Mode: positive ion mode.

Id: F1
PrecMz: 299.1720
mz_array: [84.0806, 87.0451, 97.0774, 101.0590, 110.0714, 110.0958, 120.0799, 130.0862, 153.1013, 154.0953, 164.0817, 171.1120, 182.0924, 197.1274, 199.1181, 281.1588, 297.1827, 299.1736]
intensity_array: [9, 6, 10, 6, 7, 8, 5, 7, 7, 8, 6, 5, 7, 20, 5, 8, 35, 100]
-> Fragments with one fitting formula: 97.0774 C5H9N2+, 87.0451 C4H7O2+, 84.0806 C5H10N+. Possible markers: 84.0806 (lysine or pipecolate immonium). Formula: undetermined. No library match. Elutes at 2.6 min.

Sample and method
Organism or sample type: Homo sapiens
Acquired on: maXis
Preparation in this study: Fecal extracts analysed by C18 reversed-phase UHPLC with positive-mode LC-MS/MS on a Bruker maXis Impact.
Sample: treatment: ketone supplementation with ketogenic diet; material: feces; time: post supplementation; method: C18 RP-UHPLC, positive mode, Bruker maXis Impact
Study: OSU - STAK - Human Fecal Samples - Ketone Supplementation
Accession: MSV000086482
